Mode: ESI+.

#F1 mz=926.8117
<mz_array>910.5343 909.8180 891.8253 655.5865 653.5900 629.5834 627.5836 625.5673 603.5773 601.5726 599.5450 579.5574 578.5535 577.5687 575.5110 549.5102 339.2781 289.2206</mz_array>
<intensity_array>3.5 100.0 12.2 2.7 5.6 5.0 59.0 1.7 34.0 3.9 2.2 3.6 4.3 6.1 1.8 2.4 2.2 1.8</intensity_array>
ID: Best ion formula, uncertain: C59H108NO6+. This scan alone may not settle the call. tR 68.1 min.

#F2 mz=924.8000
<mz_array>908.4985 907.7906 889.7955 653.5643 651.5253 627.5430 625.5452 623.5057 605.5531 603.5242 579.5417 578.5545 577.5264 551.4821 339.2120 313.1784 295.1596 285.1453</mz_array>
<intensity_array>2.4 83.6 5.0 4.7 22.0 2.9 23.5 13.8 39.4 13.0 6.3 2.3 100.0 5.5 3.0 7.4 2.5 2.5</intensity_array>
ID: Best ion formula, uncertain: C59H106NO6+. tR 68.1 min.

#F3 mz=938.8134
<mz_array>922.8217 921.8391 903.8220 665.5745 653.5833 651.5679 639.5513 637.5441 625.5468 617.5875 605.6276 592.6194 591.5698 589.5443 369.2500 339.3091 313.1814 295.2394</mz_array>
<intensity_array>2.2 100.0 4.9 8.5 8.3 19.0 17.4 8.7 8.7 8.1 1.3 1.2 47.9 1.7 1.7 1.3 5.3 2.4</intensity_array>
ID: Composition C60H108NO6+; not identified further. This scan alone may not settle the call. Some main peaks are unassigned, so the spectrum may be mixed. tR 68.1 min.

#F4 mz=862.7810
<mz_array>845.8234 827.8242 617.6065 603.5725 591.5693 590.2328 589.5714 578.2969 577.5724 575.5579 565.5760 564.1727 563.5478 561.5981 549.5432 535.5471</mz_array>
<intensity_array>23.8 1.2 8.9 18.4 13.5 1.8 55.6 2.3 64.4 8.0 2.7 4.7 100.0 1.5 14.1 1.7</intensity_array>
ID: Composition C54H104NO6+; not identified further. This scan alone may not settle the call. tR 68.2 min.

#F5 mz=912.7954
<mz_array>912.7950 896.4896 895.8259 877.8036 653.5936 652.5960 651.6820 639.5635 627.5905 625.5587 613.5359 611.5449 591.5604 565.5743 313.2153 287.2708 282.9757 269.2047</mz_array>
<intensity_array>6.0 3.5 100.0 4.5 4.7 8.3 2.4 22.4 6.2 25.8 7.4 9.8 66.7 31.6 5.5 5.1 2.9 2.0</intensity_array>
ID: Best ion formula, uncertain: C58H106NO6+. This scan alone may not settle the call. tR 68.2 min.

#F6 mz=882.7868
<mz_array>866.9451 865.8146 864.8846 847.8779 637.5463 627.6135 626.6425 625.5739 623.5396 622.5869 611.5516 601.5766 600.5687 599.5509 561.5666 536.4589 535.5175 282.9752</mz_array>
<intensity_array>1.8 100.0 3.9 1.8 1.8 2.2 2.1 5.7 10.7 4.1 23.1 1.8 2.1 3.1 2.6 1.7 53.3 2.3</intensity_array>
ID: Best ion formula, uncertain: C57H104NO5+. This scan alone may not settle the call. Some main peaks are unassigned, so the spectrum may be mixed. tR 68.3 min.

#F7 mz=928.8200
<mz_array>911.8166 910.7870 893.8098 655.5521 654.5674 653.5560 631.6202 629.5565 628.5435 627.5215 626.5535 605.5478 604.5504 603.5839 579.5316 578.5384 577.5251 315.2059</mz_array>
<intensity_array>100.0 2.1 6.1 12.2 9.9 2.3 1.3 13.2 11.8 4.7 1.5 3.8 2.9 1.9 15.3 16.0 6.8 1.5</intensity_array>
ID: Best ion formula, uncertain: C59H108NO6+. What was isolated is the M+2 isotope of that ion. tR 68.3 min.

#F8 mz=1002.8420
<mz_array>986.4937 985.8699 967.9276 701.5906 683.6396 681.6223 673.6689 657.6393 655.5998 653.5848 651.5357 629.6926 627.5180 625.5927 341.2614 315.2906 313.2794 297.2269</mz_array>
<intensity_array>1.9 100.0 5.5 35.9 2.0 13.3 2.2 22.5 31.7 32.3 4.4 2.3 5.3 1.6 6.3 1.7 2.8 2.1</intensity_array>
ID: Best ion formula, uncertain: C65H112NO6+. Class: Glycerolipids. Estimated probability 0.80. tR 68.4 min.

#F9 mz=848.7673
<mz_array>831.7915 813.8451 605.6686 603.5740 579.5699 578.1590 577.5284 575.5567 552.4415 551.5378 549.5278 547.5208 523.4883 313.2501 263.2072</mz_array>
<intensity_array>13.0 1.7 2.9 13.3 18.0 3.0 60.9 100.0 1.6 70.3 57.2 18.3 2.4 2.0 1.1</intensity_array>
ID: Best ion formula, uncertain: C53H102NO6+. This scan alone may not settle the call. tR 68.4 min.

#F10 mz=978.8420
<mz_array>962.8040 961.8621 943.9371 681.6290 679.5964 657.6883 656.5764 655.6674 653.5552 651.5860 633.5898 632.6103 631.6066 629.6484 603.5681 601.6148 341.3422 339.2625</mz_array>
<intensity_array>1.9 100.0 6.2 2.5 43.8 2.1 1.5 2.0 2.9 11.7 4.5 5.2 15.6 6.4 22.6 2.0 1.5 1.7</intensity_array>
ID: Best ion formula, uncertain: C63H112NO6+. This scan alone may not settle the call. Some main peaks are unassigned, so the spectrum may be mixed. tR 68.4 min.

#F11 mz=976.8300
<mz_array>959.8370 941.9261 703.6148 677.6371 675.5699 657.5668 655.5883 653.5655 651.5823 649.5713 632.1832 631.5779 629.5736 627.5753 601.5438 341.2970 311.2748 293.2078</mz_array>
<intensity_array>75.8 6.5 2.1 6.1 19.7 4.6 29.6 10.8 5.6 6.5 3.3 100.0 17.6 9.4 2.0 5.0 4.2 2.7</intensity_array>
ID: Main product ions: 675.5699 C46H75O3+, 649.5713 C41H77O5+, 631.5779 C45H75O+. Best ion formula, uncertain: C63H110NO6+. Class: Glycerolipids. Estimated probability 0.86. tR 68.5 min.

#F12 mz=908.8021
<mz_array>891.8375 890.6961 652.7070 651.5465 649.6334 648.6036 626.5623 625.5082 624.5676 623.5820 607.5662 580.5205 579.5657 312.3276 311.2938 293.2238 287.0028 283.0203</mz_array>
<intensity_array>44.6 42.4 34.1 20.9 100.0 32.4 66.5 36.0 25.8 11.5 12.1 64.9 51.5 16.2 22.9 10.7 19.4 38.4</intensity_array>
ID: Assigned ions: 648.6036 C45H78NO+, 624.5676 C42H74NO2+, 311.2938 C20H39O2+. Best ion formula, uncertain: C59H106NO5+. Estimated probability 0.56. tR 68.5 min.

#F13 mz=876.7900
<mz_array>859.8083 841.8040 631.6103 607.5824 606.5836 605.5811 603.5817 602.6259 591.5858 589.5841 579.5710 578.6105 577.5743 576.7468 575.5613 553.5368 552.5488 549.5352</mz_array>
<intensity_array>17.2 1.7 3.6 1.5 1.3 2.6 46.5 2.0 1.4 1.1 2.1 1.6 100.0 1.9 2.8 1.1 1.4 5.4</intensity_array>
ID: Best ion formula, uncertain: C55H104NO6+. What was isolated is the M+2 isotope of that ion. tR 68.6 min.

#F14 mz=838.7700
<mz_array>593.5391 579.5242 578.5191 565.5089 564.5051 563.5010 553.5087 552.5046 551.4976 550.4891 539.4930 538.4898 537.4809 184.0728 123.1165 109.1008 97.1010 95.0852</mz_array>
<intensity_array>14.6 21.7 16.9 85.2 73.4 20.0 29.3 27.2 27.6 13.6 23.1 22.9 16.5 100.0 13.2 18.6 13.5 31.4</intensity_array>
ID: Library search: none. No formula scored well. Small ions: 109.1008 C8H13+, 97.1010 C7H13+, 95.0852 C7H11+. tR 68.6 min.

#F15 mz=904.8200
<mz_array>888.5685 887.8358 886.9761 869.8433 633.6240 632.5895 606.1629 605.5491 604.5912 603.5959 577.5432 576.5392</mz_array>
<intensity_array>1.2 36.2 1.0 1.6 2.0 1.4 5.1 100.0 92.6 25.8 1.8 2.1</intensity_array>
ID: Composition C57H108NO6+; not identified further. What was isolated is the M+2 isotope of that ion. tR 68.7 min.

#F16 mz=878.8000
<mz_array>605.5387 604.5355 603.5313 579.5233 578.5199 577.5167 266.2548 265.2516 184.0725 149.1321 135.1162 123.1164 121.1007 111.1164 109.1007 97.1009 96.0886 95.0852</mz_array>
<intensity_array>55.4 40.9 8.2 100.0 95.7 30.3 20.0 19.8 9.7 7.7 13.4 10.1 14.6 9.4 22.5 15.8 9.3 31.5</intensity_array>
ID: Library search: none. No formula scored well. Small ions: 109.1007 C8H13+, 97.1009 C7H13+, 95.0852 C7H11+. tR 68.7 min.

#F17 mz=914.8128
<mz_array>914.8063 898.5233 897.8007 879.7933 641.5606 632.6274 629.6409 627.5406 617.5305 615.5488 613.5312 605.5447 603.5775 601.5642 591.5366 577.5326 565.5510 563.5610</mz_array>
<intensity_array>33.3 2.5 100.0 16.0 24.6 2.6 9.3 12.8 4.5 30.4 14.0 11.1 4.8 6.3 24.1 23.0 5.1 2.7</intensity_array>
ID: Best ion formula, uncertain: C58H108NO6+. tR 68.8 min.

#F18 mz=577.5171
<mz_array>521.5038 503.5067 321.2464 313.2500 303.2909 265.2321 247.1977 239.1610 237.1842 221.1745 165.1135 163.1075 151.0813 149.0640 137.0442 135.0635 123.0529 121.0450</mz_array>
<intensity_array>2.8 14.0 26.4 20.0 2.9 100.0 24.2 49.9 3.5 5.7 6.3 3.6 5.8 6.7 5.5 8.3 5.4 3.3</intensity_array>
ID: Composition C37H69O4+; not identified further. This scan alone may not settle the call. Some main peaks are unassigned, so the spectrum may be mixed. tR 68.8 min.

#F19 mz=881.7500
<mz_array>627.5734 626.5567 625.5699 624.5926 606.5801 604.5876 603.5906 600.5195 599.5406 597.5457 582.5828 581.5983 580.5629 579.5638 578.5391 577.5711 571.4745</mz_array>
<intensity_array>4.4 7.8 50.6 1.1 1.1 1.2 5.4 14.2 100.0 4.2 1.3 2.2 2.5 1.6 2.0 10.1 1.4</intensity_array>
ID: Composition C55H102NaO6+; not identified further. This scan alone may not settle the call. tR 69.0 min.

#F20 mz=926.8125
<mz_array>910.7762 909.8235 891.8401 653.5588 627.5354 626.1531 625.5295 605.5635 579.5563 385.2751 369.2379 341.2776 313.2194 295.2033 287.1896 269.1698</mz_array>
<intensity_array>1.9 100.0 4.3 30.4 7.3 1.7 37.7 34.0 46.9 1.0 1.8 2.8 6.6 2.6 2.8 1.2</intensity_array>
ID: Composition C59H108NO6+; not identified further. This scan alone may not settle the call. tR 69.1 min.

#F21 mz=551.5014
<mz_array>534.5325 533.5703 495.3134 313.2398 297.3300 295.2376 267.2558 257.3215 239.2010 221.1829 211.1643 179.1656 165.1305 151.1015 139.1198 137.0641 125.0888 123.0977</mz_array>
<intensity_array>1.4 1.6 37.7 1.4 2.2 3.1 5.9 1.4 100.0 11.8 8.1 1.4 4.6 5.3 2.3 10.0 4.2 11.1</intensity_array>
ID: Composition C35H67O4+; not identified further. This scan alone may not settle the call. tR 69.2 min.

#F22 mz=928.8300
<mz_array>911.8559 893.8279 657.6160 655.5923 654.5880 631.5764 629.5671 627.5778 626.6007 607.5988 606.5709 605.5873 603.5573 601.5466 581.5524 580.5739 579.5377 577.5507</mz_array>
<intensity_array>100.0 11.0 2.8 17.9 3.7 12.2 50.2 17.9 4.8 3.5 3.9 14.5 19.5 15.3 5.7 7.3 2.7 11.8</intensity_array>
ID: Fragment formulas: 629.5671 C38H77O6+, 577.5507 C38H73O3+. Best ion formula, uncertain: C59H110NO6+. tR 69.2 min.

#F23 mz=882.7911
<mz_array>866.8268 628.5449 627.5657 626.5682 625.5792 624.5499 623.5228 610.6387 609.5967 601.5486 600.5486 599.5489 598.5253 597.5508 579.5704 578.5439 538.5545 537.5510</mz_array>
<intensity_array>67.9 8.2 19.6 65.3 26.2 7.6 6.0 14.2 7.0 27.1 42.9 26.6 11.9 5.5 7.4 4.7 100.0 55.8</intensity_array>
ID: Best ion formula, uncertain: C57H104NO5+. This scan alone may not settle the call. tR 69.2 min.

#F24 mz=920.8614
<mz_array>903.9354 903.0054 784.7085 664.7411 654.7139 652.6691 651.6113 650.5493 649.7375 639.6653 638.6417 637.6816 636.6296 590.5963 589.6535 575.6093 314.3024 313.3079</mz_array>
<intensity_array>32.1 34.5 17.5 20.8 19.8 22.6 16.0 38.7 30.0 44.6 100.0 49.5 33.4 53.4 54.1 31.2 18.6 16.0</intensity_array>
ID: Best ion formula, uncertain: C58H114NO6+. tR 69.3 min.

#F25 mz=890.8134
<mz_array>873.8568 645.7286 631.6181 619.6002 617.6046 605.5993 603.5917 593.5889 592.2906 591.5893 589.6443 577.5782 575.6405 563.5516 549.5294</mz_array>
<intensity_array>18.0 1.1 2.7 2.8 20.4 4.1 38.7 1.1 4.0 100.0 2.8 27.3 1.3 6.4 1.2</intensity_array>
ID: Best ion formula, uncertain: C56H108NO6+. This scan alone may not settle the call. tR 69.3 min.

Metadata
Source: Homo sapiens
Acquired on: LTQ Orbitrap Velos
Preparation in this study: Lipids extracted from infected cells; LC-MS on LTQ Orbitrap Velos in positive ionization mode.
Sample metadata: treatment: mock infection; dose: MOI 5; material: cells; time: 24 h post-infection; strain: 2B4; method: lipidomics, positive ionization, LTQ Orbitrap Velos
Dataset: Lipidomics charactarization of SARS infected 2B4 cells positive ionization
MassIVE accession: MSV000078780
